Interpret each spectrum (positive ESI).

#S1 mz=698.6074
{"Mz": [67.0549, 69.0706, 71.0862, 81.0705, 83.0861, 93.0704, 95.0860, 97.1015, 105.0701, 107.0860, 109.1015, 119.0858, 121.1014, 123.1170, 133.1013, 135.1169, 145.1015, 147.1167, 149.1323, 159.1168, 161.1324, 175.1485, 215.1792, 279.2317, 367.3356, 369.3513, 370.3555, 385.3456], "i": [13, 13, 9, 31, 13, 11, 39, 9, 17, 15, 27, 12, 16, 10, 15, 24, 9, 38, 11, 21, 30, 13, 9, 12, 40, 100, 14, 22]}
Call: Probably CE 18:2;O2, C45H76O4, as [M+NH4]+. Estimated probability 0.80. Observed at 11.4 min.

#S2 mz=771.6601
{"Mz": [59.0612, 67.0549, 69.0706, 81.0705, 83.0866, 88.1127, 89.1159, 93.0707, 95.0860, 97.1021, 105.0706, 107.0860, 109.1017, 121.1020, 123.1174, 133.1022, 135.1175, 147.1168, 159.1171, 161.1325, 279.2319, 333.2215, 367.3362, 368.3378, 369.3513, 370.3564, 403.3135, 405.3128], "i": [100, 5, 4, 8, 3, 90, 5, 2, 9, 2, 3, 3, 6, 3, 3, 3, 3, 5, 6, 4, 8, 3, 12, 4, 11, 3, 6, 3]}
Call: Best ion formula, uncertain: C48H87N2O5+. This ion alone may not settle the call. Estimated probability 0.79. Observed at 11.4 min.

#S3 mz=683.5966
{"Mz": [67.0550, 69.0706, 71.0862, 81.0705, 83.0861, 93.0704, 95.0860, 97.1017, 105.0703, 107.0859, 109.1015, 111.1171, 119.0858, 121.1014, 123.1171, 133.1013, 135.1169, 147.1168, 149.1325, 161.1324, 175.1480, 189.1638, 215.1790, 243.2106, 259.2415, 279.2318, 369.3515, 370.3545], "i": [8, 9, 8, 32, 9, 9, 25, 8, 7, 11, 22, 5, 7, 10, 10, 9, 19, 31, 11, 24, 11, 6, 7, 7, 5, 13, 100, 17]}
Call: Best ion formula, uncertain: C45H79O4+. Estimated probability 0.80. Observed at 11.4 min.

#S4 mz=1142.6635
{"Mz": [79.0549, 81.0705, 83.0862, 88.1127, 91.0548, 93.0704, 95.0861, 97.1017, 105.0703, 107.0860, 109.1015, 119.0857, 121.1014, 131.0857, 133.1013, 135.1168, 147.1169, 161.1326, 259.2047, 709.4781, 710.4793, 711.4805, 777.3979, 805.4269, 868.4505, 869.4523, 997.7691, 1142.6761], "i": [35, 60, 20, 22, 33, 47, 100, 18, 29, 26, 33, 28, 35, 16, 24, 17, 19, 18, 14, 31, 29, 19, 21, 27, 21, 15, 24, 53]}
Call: Fragments with one fitting formula: 121.1014 C9H13+, 109.1015 C8H13+, 105.0703 C8H9+, 95.0861 C7H11+, 93.0704 C7H9+, 91.0548 C7H7+, 81.0705 C6H9+, 79.0549 C6H7+. Commonly read as 91.0548 (benzyl or tropylium), though other structures fit. Observed at 11.4 min.

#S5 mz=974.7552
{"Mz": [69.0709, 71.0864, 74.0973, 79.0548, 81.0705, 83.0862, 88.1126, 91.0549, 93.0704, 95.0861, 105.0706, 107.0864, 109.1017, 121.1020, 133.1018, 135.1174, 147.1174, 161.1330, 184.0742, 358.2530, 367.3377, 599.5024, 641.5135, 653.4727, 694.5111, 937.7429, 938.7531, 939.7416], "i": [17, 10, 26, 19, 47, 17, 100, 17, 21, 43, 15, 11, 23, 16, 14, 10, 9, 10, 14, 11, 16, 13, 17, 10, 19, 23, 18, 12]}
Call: Likely formula C54H103NO13 ([M+H]+, ion C54H104NO13+). Likely class: Sphingolipids. This scan alone may not settle the call. Estimated probability 0.82. Observed at 11.4 min.

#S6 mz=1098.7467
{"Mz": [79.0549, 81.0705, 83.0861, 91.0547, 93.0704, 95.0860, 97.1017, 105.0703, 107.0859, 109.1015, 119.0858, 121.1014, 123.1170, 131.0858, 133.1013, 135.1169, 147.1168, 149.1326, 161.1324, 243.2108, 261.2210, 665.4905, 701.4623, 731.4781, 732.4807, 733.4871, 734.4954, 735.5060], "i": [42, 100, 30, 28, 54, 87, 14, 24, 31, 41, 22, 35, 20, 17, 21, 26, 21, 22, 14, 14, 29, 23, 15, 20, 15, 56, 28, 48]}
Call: Fragments with one fitting formula: 121.1014 C9H13+, 109.1015 C8H13+, 107.0859 C8H11+, 95.0860 C7H11+, 93.0704 C7H9+, 83.0861 C6H11+, 81.0705 C6H9+, 79.0549 C6H7+. Observed at 11.4 min.

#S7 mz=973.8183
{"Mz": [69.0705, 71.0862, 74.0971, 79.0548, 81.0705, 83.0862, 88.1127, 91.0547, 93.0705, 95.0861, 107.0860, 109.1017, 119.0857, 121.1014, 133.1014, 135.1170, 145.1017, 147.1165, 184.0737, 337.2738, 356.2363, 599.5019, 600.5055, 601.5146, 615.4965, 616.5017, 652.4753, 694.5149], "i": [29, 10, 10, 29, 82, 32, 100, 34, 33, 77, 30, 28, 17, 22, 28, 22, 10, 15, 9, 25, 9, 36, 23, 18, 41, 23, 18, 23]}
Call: Best ion formula, uncertain: C59H109N2O8+. This ion alone may not settle the call. Estimated probability 0.56. Observed at 11.4 min.

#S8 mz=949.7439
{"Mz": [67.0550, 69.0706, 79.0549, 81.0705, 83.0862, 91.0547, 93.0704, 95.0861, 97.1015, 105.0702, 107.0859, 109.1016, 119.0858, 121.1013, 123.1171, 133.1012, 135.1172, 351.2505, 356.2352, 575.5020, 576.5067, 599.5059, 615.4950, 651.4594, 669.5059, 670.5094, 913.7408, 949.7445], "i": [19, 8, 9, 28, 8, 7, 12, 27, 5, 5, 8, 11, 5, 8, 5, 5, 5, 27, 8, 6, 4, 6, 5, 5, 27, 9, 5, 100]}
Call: Best ion formula, uncertain: C58H102NaO8+. This ion alone may not settle the call. Estimated probability 0.72. Observed at 11.4 min.

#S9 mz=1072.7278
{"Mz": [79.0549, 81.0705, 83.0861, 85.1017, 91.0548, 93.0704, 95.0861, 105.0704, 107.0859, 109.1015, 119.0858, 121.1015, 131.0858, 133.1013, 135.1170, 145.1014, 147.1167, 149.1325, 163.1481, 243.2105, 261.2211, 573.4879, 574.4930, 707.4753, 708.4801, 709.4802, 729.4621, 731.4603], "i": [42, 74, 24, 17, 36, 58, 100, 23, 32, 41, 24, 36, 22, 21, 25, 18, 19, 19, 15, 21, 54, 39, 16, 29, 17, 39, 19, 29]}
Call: Fragments with one fitting formula: 121.1015 C9H13+, 109.1015 C8H13+, 107.0859 C8H11+, 95.0861 C7H11+, 93.0704 C7H9+, 91.0548 C7H7+, 81.0705 C6H9+, 79.0549 C6H7+. Commonly read as 91.0548 (benzyl or tropylium), though other structures fit. Observed at 11.4 min.

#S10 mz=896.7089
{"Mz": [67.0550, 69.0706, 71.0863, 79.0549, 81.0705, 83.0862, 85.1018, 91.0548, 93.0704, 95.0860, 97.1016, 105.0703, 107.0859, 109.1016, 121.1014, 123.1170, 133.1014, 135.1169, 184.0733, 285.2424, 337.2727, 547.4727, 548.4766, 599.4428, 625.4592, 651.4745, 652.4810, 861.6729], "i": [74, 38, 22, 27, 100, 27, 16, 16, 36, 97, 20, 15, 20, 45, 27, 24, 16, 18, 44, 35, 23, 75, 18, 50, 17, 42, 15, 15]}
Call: Mass differences fit H2O + NH3 to 861.6729. Fragments with one fitting formula: 121.1014 C9H13+, 109.1016 C8H13+, 95.0860 C7H11+, 93.0704 C7H9+, 81.0705 C6H9+, 79.0549 C6H7+, 69.0706 C5H9+, 67.0550 C5H7+. Observed at 11.5 min.

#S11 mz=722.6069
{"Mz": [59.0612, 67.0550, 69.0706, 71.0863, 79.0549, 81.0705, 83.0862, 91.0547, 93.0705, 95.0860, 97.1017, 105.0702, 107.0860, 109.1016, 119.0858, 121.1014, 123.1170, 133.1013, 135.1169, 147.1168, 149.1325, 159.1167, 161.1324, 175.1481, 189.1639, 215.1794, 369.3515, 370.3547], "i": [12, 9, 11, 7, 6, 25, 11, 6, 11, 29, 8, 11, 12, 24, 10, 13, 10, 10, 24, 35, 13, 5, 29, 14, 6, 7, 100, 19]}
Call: Probably CE 20:4;O2, C47H76O4, as [M+NH4]+. Estimated probability 0.88. Observed at 11.5 min.

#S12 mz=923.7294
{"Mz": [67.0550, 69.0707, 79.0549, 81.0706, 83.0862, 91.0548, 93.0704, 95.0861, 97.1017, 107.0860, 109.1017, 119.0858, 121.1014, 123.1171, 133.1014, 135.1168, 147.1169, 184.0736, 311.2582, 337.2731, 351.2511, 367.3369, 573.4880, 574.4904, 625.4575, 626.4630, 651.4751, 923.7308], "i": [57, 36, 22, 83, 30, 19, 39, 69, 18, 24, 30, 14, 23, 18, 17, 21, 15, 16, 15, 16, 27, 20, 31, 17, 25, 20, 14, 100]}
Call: Best ion formula, uncertain: C56H100NaO8+. Observed at 11.5 min.

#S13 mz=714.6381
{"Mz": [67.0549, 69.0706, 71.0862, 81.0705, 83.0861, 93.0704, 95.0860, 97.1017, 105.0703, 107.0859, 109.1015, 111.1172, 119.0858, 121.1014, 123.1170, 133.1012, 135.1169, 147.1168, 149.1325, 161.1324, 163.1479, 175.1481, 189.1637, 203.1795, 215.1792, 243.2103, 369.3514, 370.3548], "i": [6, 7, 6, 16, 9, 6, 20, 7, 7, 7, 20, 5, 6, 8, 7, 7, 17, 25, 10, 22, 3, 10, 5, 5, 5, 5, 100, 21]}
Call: Best ion formula, uncertain: C46H84NO4+. Estimated probability 0.76. Observed at 11.5 min.

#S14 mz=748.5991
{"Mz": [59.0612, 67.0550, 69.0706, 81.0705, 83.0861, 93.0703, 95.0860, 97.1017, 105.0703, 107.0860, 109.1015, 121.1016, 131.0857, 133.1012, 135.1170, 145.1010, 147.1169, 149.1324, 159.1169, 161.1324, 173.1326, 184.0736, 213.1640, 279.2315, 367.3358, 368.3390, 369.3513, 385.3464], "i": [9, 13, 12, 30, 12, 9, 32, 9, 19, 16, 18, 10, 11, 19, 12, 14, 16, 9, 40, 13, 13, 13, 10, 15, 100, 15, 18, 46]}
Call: Fragments with one fitting formula: 147.1169 C11H15+, 133.1012 C10H13+, 109.1015 C8H13+, 107.0860 C8H11+, 105.0703 C8H9+, 95.0860 C7H11+, 81.0705 C6H9+, 67.0550 C5H7+. Observed at 11.5 min.

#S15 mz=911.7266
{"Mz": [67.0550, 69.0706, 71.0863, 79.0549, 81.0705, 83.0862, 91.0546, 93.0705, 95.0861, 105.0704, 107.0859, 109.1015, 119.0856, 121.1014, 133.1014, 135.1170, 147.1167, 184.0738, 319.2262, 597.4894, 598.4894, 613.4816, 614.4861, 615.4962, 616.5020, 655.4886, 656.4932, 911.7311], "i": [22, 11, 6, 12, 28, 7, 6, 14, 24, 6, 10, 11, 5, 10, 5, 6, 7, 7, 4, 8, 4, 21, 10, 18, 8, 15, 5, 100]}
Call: Best ion formula, uncertain: C55H100NaO8+. Observed at 11.5 min.

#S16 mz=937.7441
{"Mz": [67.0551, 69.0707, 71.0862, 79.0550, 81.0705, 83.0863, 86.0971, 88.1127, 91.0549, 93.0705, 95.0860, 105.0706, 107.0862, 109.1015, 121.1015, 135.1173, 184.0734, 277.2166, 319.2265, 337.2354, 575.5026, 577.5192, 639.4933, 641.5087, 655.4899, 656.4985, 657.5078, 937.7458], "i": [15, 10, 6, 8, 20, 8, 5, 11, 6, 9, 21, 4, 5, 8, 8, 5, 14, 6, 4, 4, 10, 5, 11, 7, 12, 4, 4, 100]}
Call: Fragments with one fitting formula: 95.0860 C7H11+, 93.0705 C7H9+, 88.1127 C5H14N+, 83.0863 C6H11+, 81.0705 C6H9+, 79.0550 C6H7+, 69.0707 C5H9+, 67.0551 C5H7+. Observed at 11.5 min.

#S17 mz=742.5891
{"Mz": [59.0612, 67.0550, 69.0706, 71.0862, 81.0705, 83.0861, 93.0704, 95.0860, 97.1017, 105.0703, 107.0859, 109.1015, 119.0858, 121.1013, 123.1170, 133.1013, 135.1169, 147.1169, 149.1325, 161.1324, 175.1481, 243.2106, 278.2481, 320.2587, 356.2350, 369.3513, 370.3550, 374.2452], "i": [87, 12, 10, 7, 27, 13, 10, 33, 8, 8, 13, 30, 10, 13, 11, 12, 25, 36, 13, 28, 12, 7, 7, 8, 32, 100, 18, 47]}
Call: Fragments with one fitting formula: 147.1169 C11H15+, 135.1169 C10H15+, 121.1013 C9H13+, 109.1015 C8H13+, 95.0860 C7H11+, 83.0861 C6H11+, 81.0705 C6H9+, 59.0612 C2H7N2+. Observed at 11.5 min.

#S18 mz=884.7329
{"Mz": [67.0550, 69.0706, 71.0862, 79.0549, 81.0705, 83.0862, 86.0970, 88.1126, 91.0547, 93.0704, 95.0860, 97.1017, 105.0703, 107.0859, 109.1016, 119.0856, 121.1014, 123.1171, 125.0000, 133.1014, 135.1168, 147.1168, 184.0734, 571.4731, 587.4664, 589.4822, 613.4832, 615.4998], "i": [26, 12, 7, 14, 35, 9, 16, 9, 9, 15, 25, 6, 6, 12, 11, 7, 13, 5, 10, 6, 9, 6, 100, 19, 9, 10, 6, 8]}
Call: Fragments with one fitting formula: 121.1014 C9H13+, 95.0860 C7H11+, 93.0704 C7H9+, 86.0970 C5H12N+, 81.0705 C6H9+, 79.0549 C6H7+, 69.0706 C5H9+, 67.0550 C5H7+. Observed at 11.5 min.

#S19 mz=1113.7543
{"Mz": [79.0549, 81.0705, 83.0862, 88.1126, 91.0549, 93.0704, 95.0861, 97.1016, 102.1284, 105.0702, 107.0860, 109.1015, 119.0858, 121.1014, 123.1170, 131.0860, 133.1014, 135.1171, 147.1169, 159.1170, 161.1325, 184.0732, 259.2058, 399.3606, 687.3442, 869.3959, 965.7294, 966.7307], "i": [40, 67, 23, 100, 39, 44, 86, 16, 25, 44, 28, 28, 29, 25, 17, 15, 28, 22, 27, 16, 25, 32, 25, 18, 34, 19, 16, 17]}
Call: Fragments with one fitting formula: 119.0858 C9H11+, 105.0702 C8H9+, 95.0861 C7H11+, 93.0704 C7H9+, 91.0549 C7H7+, 88.1126 C5H14N+, 81.0705 C6H9+, 79.0549 C6H7+. Commonly read as 91.0549 (benzyl or tropylium), though other structures fit. Observed at 11.5 min.

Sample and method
Organism or sample type: Homo sapiens
Sample: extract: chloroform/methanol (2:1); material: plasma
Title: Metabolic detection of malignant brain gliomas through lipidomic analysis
Tags: Malignant brain gliomas, Lipidomics
